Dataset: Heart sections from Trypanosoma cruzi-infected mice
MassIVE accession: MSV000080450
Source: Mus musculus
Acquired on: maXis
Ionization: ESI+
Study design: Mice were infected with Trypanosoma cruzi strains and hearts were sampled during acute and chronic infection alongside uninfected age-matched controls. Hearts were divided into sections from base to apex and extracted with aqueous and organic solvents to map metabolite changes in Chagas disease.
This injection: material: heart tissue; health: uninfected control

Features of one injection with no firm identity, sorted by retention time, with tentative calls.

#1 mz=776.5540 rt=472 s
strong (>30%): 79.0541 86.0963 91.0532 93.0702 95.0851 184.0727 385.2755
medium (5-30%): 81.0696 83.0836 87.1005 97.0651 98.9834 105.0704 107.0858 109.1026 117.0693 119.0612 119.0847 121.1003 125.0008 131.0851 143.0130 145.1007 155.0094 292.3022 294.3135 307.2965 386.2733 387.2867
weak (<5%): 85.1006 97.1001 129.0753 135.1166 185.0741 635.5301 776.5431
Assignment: Ion formula probably C45H79NO7P+. (p = 0.85).
Peak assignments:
  387.2867: C25H39O3+
  307.2965: C21H39O+
  294.3135: C20H40N+
  155.0094: C3H8O5P+
  145.1007: C11H13+
  135.1166: C10H15+
  131.0851: C10H11+
  121.1003: C9H13+
  119.0847: C9H11+
  117.0693: C9H9+
  107.0858: C8H11+
  105.0704: C8H9+
  98.9834: H4O4P+
  97.1001: C7H13+
  97.0651: C6H9O+
  95.0851: C7H11+
  93.0702: C7H9+
  91.0532: C7H7+
  86.0963: C5H12N+
  85.1006: C6H13+
  81.0696: C6H9+
  79.0541: C6H7+

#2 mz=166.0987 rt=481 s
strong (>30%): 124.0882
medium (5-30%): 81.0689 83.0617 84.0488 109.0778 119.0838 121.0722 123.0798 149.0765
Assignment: Ion formula probably C8H12N3O+. This scan alone may not settle the call.

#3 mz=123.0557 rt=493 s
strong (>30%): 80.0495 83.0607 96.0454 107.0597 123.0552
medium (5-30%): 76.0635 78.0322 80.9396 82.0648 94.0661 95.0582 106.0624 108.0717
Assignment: Likely Nicotinamide, NC(=O)c1cccnc1 (C6H6N2O, [M+H]+). Likely class: Pyridines and derivatives. This scan alone may not settle the call. (p = 0.83).
Chance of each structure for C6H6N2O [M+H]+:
  Nicotinamide, NC(=O)c1cccnc1, p=0.83
  other, p=0.17
Peak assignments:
  123.0552: C6H7N2O+ (precursor)
  80.0495: C5H6N+ loss of HNCO

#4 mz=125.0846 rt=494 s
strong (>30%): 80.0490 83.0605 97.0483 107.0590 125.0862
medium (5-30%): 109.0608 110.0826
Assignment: Small ions: 80.0490 C5H6N+. No confident formula. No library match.

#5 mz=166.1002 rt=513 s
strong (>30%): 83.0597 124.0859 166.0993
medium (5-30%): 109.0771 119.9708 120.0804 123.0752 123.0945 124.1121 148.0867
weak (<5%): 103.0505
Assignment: Mass differences fit HNCO to 123.0945. No confident formula. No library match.

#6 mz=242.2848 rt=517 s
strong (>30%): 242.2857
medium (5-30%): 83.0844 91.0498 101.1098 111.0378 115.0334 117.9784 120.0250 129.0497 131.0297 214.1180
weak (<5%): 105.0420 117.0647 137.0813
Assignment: Ion formula probably C16H36N+. This scan alone may not settle the call.

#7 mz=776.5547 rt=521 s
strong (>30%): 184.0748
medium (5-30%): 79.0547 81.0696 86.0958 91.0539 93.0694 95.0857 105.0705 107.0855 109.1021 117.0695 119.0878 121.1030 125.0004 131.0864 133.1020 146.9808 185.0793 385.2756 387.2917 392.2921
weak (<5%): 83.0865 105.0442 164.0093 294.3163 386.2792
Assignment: Ion formula probably C45H79NO7P+.
Peak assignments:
  294.3163: C20H40N+
  164.0093: C4H7NO4P+
  133.1020: C10H13+
  117.0695: C9H9+
  107.0855: C8H11+
  105.0705: C8H9+
  95.0857: C7H11+
  93.0694: C7H9+
  91.0539: C7H7+
  86.0958: C5H12N+
  83.0865: C6H11+
  81.0696: C6H9+
  79.0547: C6H7+

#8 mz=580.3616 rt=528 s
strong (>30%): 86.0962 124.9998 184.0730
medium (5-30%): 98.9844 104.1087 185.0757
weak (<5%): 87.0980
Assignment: C28H55NO9P+; most likely C28H54NO9P as [M+H]+. No structure assigned. This scan alone may not settle the call. (p = 0.81).
Peak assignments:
  98.9844: H4O4P+
  86.0962: C5H12N+

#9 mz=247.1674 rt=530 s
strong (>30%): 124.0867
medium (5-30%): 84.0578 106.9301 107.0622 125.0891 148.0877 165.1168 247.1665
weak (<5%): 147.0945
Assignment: Ion formula C12H19N6+; adduct and structure open. This scan alone may not settle the call. (p = 0.95).
Peak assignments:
  247.1665: C12H19N6+ (precursor)
  148.0877: C8H10N3+ loss of C4H9N3
  124.0867: C6H10N3+

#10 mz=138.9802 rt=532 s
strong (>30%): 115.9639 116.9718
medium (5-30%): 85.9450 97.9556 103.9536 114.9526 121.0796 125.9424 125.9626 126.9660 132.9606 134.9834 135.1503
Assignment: Likely inorganic or metal-containing ion. (p = 0.80)

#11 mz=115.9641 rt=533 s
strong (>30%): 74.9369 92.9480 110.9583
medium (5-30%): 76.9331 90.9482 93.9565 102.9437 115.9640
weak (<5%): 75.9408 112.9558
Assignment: Likely inorganic or metal-containing ion. (p = 0.80)

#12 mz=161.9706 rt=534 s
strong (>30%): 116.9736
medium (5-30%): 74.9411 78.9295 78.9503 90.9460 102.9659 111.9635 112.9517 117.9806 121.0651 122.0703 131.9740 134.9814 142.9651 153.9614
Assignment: Mass differences fit CO2 to 117.9806. No confident formula. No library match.

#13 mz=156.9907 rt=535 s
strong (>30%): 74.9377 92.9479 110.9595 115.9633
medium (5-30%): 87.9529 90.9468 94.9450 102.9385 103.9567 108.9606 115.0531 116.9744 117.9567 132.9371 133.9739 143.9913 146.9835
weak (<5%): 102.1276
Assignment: Likely inorganic or metal-containing ion. (p = 0.80)

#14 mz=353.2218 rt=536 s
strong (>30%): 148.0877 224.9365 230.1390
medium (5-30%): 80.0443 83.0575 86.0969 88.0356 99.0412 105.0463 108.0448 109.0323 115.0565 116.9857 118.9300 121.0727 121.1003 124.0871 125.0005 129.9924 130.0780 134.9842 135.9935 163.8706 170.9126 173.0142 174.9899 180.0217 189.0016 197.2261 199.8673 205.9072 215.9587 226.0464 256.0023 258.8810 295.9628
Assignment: Ion formula probably C22H29N2O2+. Much of the strong signal is not assigned to this ion.

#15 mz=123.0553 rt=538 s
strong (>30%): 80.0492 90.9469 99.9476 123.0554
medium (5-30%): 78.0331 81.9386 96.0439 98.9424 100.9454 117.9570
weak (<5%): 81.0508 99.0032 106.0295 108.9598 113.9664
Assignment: Ion formula C6H7N2O+; adduct and structure open. This scan alone may not settle the call.

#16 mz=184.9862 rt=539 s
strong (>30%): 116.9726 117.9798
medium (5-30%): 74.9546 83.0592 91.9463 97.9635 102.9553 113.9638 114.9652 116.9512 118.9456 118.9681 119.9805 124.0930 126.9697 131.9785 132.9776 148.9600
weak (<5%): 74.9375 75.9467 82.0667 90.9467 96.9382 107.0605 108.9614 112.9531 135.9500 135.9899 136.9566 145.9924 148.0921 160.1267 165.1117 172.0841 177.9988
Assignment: Likely inorganic or metal-containing ion. This scan alone may not settle the call. (p = 0.77)
